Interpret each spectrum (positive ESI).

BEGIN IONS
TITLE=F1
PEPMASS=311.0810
156.0768 100 C6H10N3O2+ from *Nc1cc(OC)nc(OC)n1
108.0448 36 C6H6NO+
156.0116 35 C6H6NO2S+ from *S(=O)(=O)c1ccc(N)cc1
311.0813 18 C12H15N4O4S+ (precursor)
245.1034 11 C12H13N4O2+ (loss of H2O2S)
154.0613 10 C6H8N3O2+ from *Nc1cc(OC)nc(OC)n1
92.0501 9 C6H6N+ from *c1ccc(N)cc1
218.0230 8 C6H8N3O4S+ from *S(=O)(=O)Nc1cc(OC)nc(OC)n1
173.0584 7
155.0681 7
157.0794 6
230.0797 4
141.0531 4
127.0509 3
END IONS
Likely Sulfadimethoxine, COc1cc(NS(=O)(=O)c2ccc(N)cc2)nc(OC)n1 (C12H14N4O4S, [M+H]+). Likely class: Benzene and substituted derivatives. (p = 0.79). Retention 262 s.
Chance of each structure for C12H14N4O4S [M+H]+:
- Sulfadimethoxine, COc1cc(NS(=O)(=O)c2ccc(N)cc2)nc(OC)n1: 0.79
- sulphamoprine, COc1cc(OC)nc(NS(=O)(=O)c2ccc(N)cc2)n1: 0.09
- Sulfadoxine, COc1ncnc(NS(=O)(=O)c2ccc(N)cc2)c1OC: 0.05
- other: 0.07

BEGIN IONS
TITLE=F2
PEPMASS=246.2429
246.2430 100 C14H32NO2+ (precursor)
228.2334 22 C14H30NO+ (loss of H2O)
106.0863 14
88.0768 13
163.1473 9
184.2019 4
229.2360 4
102.0918 4
107.0853 3 C8H11+
202.2183 3
END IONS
Composition C14H32NO2+; not identified further. A better scan would help confirm this. (p = 0.98). Retention 305 s.

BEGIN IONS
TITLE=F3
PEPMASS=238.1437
178.1225 100 C11H16NO+ (loss of C2H4O2)
136.1122 28 C9H14N+
148.0765 24 C9H10NO+ (loss of C4H10O2)
109.0646 12 C7H9O+
238.1412 8 C13H20NO3+ (precursor)
179.1259 8
119.0859 6 C9H11+
150.1297 6
137.0974 5
149.0837 5
121.0898 3
108.0807 3
135.1012 2
162.0887 2
END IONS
C13H20NO3+; most likely C13H19NO3 as [M+H]+. No structure assigned. (p = 0.86). Retention 326 s.

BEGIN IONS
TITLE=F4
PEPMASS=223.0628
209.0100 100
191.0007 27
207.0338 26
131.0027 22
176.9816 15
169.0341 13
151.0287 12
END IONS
Likely metal adduct ion. (p = 0.68). Retention 328 s.

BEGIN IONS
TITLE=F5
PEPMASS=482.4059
133.0858 100
133.1015 99 C10H13+
283.1758 55 C12H27O7+
89.0607 42
149.0974 41
134.1002 33
END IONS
Best ion formula, uncertain: C25H56NO7+. The call may need more than this one scan. (p = 0.76). Retention 489 s.
Chance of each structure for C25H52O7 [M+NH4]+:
- CCCCCCCCCCCCCOCCOCCOCCOCCOCCOCCO: 0.18
- CCCCCCCCCCCC(C)OCCOCCOCCOCCOCCOCCO (in silico): 0.07
- other: 0.75

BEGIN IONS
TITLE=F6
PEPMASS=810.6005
184.0735 100 C5H15NO4P+
810.5994 27 C46H85NO8P+ (precursor)
146.9794 20
751.5234 15
605.5497 10 C39H73O4+
627.5391 8
752.5235 6 C42H75NO8P+ (loss of C4H10)
185.0766 4
628.5389 4
606.5535 3
629.5439 3
753.5264 3
808.5910 3
625.5142 2
END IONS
C46H85NO8P+; most likely C46H84NO8P as [M+H]+. No structure assigned. Likely class: Glycerophospholipids. A better scan would help confirm this. (p = 0.89). Retention 518 s.

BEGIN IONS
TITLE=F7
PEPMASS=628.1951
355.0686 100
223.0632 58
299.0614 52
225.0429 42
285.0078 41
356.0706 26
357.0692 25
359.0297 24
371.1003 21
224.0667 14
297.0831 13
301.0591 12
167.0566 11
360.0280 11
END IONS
Likely siloxane background ion. (p = 0.95). Retention 572 s.

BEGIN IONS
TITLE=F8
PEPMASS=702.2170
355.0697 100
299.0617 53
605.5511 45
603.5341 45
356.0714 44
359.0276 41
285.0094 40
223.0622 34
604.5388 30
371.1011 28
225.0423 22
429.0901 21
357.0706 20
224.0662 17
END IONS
Likely siloxane background ion. (p = 0.95). Retention 602 s.

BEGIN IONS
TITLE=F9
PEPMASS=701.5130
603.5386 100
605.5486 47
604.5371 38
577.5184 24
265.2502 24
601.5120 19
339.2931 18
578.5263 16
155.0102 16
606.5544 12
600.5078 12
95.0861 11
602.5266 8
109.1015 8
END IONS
Composition C39H74O8P+; not identified further. Retention 628 s.

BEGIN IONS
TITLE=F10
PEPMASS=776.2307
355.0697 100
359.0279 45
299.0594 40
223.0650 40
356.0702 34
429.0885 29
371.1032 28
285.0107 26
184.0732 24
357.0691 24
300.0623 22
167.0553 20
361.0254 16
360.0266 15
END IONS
Likely siloxane background ion. (p = 0.95). Retention 631 s.

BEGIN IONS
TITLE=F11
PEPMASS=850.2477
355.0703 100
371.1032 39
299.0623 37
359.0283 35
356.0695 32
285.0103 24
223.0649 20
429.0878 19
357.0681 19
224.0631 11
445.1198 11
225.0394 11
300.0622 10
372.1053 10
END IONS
Likely siloxane background ion. (p = 0.95). Retention 658 s.

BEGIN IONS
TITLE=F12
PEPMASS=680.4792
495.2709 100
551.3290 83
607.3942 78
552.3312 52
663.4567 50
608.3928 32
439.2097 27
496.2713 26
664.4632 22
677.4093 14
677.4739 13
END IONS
Best ion formula, uncertain: C42H67NO4P+. Retention 708 s.

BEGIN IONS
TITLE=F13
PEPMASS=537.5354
282.2791 100 C18H36NO+
283.2826 23
299.3059 18 C18H39N2O+
281.2956 11 C18H37N2+
537.5377 3 C34H69N2O2+ (precursor)
300.3087 3
284.2871 2
535.3306 2
310.3170 1
END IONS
[M+H]+ of C34H68N2O2; a weak lead is N-[2-(hexadecanoylamino)ethyl]hexadecanamide, CCCCCCCCCCCCCCCC(=O)NCCNC(=O)CCCCCCCCCCCCCCC or something close to it. Likely class: Fatty Acyls. (p = 0.68). Retention 716 s.
Chance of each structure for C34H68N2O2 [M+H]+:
- N-[2-(hexadecanoylamino)ethyl]hexadecanamide, CCCCCCCCCCCCCCCC(=O)NCCNC(=O)CCCCCCCCCCCCCCC: 0.68
- other: 0.32

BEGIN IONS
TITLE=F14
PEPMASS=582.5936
282.2793 100 C18H36NO+
299.3054 51 C18H39N2O+
281.2961 28 C18H37N2+
537.5379 17 C34H69N2O2+ (loss of C2H7N)
283.2815 14
538.5354 12
300.3109 11
284.2871 6
580.3425 4
579.6774 4
END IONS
[M+NH4]+ of C36H72N2O2; probably N-[2-(hexadecanoylamino)ethyl]octadecanamide, CCCCCCCCCCCCCCCCCC(=O)NCCNC(=O)CCCCCCCCCCCCCCC or a near isomer. (p = 0.71). Retention 718 s.
Chance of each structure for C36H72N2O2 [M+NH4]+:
- N-[2-(hexadecanoylamino)ethyl]octadecanamide, CCCCCCCCCCCCCCCCCC(=O)NCCNC(=O)CCCCCCCCCCCCCCC: 0.71
- other: 0.29

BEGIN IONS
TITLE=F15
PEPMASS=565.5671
310.3111 100 C20H40NO+
282.2797 90 C18H36NO+
299.3071 27 C18H39N2O+
311.3153 26
283.2832 24
327.3387 23 C20H43N2O+
281.2953 18 C18H37N2+
309.3271 17 C20H41N2+
565.5682 11 C36H73N2O2+ (precursor)
563.3749 7
328.3425 5
300.3105 4
312.3190 4
282.2068 3
END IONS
[M+H]+ of C36H72N2O2; probably N-[2-(hexadecanoylamino)ethyl]octadecanamide, CCCCCCCCCCCCCCCCCC(=O)NCCNC(=O)CCCCCCCCCCCCCCC or a near isomer. Likely class: Fatty Acyls. (p = 0.73). Retention 784 s.
Chance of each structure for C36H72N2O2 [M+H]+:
- N-[2-(hexadecanoylamino)ethyl]octadecanamide, CCCCCCCCCCCCCCCCCC(=O)NCCNC(=O)CCCCCCCCCCCCCCC: 0.73
- other: 0.27

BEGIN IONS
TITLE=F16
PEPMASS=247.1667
124.0874 100 C6H10N3+
148.0873 34 C8H10N3+ (loss of C4H9N3)
165.1132 10 C8H13N4+ (loss of C4H6N2)
107.0609 7 C6H7N2+
125.0892 4
83.0617 3
149.0889 3
189.1144 3
206.1399 1
END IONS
Best ion formula, uncertain: C12H19N6+. (p = 0.74). Retention 790 s.

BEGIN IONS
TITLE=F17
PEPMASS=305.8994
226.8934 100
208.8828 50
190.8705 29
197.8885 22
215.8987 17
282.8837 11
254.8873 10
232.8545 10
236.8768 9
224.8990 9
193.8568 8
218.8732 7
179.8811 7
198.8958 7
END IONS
Likely inorganic or metal-containing ion. (p = 0.80). Retention 797 s.

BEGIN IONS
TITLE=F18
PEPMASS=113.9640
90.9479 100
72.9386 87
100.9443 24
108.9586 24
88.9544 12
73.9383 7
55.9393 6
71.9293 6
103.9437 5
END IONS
Likely inorganic or metal-containing ion. (p = 0.80). Retention 799 s.

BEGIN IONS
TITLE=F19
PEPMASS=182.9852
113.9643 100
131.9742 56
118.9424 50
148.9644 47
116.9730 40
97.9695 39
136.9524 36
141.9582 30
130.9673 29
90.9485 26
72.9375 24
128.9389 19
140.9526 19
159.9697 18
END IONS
Likely inorganic or metal-containing ion. (p = 0.80). Retention 801 s.

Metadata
Instrument: maXis
Study design: Grain, plant, animal-feed and complex food samples from the Global FoodOmics project were profiled by untargeted LC-MS/MS. The design is a survey of many different foods with no intervention.
Run type: blank
Method: C18 RP-UHPLC, positive mode LC-MS/MS, Bruker maXis Impact
Dataset: GFOP - Food - Plate22 grain complex
